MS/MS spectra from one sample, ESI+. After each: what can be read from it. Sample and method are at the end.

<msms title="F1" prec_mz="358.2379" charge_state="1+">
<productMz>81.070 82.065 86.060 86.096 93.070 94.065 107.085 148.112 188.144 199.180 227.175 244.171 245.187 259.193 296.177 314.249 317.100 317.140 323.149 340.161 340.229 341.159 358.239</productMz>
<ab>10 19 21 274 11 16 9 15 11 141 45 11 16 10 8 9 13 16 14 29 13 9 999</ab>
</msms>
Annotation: Small ions: 148.112 C10H14N+, 94.065 C6H8N+, 86.096 C5H12N+, 86.060 C4H8NO+, 82.065 C5H8N+. Often a marker: 86.096 (leucine or isoleucine immonium); isomers are possible. Observed at 287 s.

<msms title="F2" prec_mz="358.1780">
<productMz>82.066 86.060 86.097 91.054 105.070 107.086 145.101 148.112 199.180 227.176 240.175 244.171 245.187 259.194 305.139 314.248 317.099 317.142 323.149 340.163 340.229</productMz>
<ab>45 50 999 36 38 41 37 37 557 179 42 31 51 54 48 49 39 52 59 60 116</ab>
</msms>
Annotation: Small ions: 86.097 C5H12N+, 86.060 C4H8NO+. Often a marker: 86.097 (leucine or isoleucine immonium); isomers are possible. Observed at 287 s.

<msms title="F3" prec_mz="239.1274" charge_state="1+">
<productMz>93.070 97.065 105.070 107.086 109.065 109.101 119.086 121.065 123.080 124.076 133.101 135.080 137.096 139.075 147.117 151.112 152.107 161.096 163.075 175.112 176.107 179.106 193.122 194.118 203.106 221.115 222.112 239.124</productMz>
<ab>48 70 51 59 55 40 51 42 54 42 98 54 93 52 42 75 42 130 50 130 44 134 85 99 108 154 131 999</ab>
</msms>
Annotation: Precursor loses 2 H2O to 203.106, CH2O2 to 193.122, C2H4O2 to 179.106, CH2O2 + H2O to 175.112. Small ions: 151.112 C10H15O+, 137.096 C9H13O+, 133.101 C10H13+, 107.086 C8H11+, 97.065 C6H9O+. Observed at 237 s.

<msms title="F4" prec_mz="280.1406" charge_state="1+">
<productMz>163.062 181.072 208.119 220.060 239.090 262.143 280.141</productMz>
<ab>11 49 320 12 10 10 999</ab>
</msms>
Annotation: Unknown. Observed at 275 s.

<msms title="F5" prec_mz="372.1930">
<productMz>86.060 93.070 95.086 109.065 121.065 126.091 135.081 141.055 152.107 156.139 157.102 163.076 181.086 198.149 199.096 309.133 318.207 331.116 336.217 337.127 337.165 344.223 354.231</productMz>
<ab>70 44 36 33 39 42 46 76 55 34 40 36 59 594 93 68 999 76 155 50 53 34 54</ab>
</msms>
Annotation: Precursor loses HCl to 336.217. Small ions: 152.107 C9H14NO+, 141.055 C7H9O3+, 86.060 C4H8NO+. Observed at 284 s.

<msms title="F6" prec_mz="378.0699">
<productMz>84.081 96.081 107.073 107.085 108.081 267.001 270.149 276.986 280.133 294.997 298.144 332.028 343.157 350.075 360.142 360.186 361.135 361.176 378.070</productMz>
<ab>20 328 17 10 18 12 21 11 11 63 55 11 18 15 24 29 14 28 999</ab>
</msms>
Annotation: Tentative formulas, best first: C12H17N3O9P+ (score 0.14, explains 61%); C18H21BrNO3+ (score 0.13, explains 77%). Small ions: 108.081 C7H10N+, 96.081 C6H10N+, 84.081 C5H10N+. Observed at 245 s.

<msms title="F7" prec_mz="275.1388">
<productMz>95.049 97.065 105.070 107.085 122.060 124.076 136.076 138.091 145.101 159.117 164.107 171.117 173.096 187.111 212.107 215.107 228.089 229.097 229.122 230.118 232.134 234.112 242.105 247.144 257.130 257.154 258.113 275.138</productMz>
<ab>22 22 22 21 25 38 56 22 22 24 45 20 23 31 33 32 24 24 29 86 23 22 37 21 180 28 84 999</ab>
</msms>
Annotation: Assigned ions: 258.113 C15H16NO3+, 230.118 C14H16NO2+, 136.076 C8H10NO+. Ion formula C15H19N2O3+; adduct and structure open. Observed at 250 s.

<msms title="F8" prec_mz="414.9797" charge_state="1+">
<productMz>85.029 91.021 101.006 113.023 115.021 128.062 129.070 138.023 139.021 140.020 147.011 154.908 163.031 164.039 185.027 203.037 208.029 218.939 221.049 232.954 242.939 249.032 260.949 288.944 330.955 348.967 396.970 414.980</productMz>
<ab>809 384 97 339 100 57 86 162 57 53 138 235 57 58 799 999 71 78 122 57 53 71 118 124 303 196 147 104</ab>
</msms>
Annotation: Tentative formulas, best first: C17H13Cl2O6S+ (score 0.11, explains 91%). Precursor loses H2O to 396.970. Small ions: 129.070 C10H9+, 113.023 C5H5O3+, 85.029 C4H5O2+. Observed at 269 s.

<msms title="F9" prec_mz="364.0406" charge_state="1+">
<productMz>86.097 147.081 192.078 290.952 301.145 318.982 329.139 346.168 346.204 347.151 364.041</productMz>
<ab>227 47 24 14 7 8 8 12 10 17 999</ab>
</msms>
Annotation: Tentative formulas, best first: C10H16NNaO10P+ (score 0.17, explains 59%). Small ions: 86.097 C5H12N+. Often a marker: 86.097 (leucine or isoleucine immonium); isomers are possible. Observed at 272 s.

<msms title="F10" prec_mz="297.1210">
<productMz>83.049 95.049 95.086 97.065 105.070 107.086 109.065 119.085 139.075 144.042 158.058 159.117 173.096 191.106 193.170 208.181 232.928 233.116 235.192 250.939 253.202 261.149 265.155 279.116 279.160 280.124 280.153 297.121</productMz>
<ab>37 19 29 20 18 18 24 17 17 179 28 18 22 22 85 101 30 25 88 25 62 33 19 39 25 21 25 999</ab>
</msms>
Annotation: Ion formula C15H18N2NaO3+; adduct and structure open. Another ion of the same compound would help confirm this. Observed at 258 s.

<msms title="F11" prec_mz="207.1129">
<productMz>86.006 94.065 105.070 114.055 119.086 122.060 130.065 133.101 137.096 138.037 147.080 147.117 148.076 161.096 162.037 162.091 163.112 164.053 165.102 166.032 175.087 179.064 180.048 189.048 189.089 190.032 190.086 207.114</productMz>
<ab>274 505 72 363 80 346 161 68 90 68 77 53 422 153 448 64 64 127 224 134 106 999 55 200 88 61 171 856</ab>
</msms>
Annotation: Fragments: 148.076 C9H10NO+, 114.055 C5H8NO2+, 94.065 C6H8N+. C11H15N2O2+; most likely C11H14N2O2 as [M+H]+. No structure assigned. Observed at 268 s.

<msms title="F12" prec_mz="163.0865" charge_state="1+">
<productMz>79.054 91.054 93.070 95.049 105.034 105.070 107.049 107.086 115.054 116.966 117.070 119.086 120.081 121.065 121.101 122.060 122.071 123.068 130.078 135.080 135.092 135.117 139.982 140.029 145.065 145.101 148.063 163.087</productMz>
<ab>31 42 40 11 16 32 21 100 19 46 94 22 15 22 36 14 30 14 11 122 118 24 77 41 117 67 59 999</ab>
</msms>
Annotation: C9H11N2O+; most likely C9H10N2O as [M+H]+. No structure assigned. Observed at 226 s.

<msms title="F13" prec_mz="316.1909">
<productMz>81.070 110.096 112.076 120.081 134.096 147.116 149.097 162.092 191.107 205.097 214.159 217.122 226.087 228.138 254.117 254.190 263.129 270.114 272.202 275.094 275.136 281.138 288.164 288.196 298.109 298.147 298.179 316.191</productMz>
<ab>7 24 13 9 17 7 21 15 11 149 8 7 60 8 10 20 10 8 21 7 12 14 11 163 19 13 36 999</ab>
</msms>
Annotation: Precursor loses CO to 288.196, CO2 to 272.202. Small ions: 149.097 C10H13O+, 134.096 C9H12N+, 120.081 C8H10N+, 112.076 C6H10NO+, 110.096 C7H12N+. Observed at 281 s.

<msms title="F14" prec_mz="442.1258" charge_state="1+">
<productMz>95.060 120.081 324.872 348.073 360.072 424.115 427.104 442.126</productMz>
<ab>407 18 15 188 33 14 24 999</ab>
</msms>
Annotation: Tentative formulas, best first: C21H20N3O8+ (score 0.14, explains 69%). Small ions: 95.060 C5H7N2+. Observed at 288 s.

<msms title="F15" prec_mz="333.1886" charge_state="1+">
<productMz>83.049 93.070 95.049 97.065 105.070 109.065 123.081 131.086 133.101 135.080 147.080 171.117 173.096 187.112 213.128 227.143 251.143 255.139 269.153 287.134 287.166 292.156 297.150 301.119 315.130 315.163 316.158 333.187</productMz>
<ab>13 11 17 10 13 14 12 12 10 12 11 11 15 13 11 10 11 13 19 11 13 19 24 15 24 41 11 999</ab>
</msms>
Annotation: Ion formula C14H30NaO7+; adduct and structure open. Another ion of the same compound would help confirm this. Observed at 239 s.

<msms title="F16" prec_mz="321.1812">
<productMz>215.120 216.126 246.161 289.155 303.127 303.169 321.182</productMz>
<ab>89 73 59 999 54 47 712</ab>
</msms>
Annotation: Main product ions: 303.169 C17H23N2O3+, 289.155 C16H21N2O3+. Best ion formula, uncertain: C17H25N2O4+. Observed at 283 s.

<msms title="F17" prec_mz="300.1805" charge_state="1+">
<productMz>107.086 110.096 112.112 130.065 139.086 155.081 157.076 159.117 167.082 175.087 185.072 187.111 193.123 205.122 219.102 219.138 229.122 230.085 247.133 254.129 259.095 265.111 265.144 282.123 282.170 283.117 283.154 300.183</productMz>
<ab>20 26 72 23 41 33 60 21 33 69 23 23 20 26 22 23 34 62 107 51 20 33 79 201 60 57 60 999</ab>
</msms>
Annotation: Precursor loses NH3 to 283.154, H2O to 282.170, H2O + NH3 to 265.144. Small ions: 157.076 C10H9N2+, 139.086 C7H11N2O+, 112.112 C7H14N+, 110.096 C7H12N+, 107.086 C8H11+. Observed at 245 s.

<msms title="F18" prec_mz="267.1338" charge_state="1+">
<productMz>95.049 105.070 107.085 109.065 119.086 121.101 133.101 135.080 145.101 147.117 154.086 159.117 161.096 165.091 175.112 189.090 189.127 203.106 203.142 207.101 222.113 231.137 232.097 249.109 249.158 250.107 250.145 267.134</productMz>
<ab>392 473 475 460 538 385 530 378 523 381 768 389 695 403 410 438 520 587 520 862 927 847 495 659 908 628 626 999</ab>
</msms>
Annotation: Ion formula C13H19N2O4+; adduct and structure open. A better scan would help confirm this. Observed at 250 s.

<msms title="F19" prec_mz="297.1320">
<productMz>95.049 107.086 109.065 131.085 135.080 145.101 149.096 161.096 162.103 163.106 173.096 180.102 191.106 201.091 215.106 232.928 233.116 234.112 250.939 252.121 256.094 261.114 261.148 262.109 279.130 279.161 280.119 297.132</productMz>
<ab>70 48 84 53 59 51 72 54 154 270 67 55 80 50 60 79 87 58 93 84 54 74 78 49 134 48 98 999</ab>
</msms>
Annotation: Fragments: 162.103 C9H12N3+, 109.065 C7H9O+. Best ion formula, uncertain: C14H18N4NaO2+. Observed at 213 s.

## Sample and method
Source given for the study: environmental samples
MS platform: Q Exactive
Preparation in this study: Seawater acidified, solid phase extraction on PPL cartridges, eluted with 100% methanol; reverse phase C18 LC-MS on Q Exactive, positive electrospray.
Run details: setting: oxycline; extract: solid phase extraction (PPL), methanol; method: C18 reverse phase, Q Exactive, positive ESI; material: dissolved organic matter from seawater (PPL extract)
Title: Lab ETNP 2017 and 2018
Tags: DOM, marine metabolomes
Accession: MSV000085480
